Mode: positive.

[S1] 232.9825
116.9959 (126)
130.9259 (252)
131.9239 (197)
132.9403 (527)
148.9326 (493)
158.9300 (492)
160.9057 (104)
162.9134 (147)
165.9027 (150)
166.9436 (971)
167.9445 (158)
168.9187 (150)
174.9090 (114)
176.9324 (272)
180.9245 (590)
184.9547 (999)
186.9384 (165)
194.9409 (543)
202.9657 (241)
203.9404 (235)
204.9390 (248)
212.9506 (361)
Likely inorganic or metal-containing ion. tR 0.1 min.

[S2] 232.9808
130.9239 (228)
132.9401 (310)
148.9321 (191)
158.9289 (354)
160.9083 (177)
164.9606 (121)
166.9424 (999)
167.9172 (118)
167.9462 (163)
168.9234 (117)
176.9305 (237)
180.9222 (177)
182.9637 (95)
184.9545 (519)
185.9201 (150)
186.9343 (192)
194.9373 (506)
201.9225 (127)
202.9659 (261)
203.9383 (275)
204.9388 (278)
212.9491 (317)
Likely inorganic or metal-containing ion. tR 0.6 min.

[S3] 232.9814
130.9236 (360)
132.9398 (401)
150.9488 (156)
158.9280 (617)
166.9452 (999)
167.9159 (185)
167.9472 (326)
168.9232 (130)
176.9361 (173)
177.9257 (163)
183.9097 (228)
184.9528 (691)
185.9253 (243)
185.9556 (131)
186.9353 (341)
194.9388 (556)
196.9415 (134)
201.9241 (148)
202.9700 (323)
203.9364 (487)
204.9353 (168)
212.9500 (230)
Likely inorganic or metal-containing ion. tR 1.7 min.

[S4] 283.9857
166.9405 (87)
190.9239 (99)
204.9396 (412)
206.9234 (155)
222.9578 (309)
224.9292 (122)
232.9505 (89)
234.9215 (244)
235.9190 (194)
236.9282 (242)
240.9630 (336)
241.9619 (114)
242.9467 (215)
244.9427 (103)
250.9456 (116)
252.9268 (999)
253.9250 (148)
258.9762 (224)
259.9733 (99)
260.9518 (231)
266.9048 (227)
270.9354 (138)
Likely inorganic or metal-containing ion. tR 5.2 min.

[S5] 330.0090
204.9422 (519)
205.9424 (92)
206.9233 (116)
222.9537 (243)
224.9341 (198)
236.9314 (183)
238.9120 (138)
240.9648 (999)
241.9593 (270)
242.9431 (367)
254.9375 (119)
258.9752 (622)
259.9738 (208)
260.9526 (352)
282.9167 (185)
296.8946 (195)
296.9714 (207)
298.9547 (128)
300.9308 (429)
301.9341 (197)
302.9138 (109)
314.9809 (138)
Likely inorganic or metal-containing ion. tR 7.9 min.

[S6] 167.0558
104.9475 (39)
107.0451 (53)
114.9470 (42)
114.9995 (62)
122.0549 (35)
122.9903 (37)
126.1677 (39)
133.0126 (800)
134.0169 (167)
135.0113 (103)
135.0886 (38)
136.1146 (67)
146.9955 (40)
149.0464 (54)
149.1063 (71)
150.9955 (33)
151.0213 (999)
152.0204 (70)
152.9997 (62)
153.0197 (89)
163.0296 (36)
Best ion formula, uncertain: C5H11O6+. This scan alone may not settle the call. Some main peaks are unassigned, so the spectrum may be mixed. tR 8.7 min.

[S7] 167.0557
107.0895 (31)
109.9896 (30)
115.0021 (131) = C4H3O4+ (CH8O2 lost)
116.9994 (34)
128.9841 (28)
132.9659 (31)
133.0119 (692) = C4H5O5+ (CH6O lost)
134.0096 (81)
134.0803 (33)
135.0124 (32)
149.0438 (47) = C5H9O5+ (H2O lost)
149.1056 (27)
150.9736 (34)
151.0242 (999) = C4H7O6+ (CH4 lost)
152.0247 (148)
153.0172 (46)
Best ion formula, uncertain: C5H11O6+. This scan alone may not settle the call. tR 8.7 min.

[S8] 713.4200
133.0963 (9)
139.0760 (7)
147.1173 (7)
158.0919 (13)
165.0983 (7)
175.1145 (32)
187.1505 (9)
250.1560 (18) = C13H20N3O2+
267.1375 (8)
278.1483 (54) = C14H20N3O3+
289.1761 (8)
314.1681 (12)
331.1947 (412)
332.2008 (60)
333.2086 (7)
347.1997 (14)
365.2096 (15)
367.2050 (6)
695.4009 (66) = C38H55N4O8+ (H2O lost)
696.4097 (22)
697.4210 (13)
713.4111 (999) = C38H57N4O9+ precursor
Best ion formula, uncertain: C38H57N4O9+. This scan alone may not settle the call. tR 9.1 min.
Possible structures for C38H56N4O9 [M+H]+ (probability): CC12CCC(OC(=O)CCCCCCC(=O)NC(CCCNC(=N)N)C(=O)O)CC1(O)CCC1C2CCC2(C)C(c3ccc(=O)oc3)CC3OC312, p=0.24; not listed, p=0.76

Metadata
Organism or sample type: Pseudoalteromonas sp. with Staphylococcus aureus
MS platform: maXis
Study design: Six Pseudoalteromonas strains from octocorals were genome-sequenced and mined for biosynthetic gene clusters. Crude extracts from monocultures and from antimicrobial interactions with pathogens (S. aureus, E. coli, C. albicans, A. fumigatus) were analysed by LC-MS/MS molecular networking.
Medium: M1 agar
Treatment: co-culture with Staphylococcus aureus
Strain: CO348
Extract: ethyl acetate
Study: Pseudoalteromonas sp. genome mining.
MassIVE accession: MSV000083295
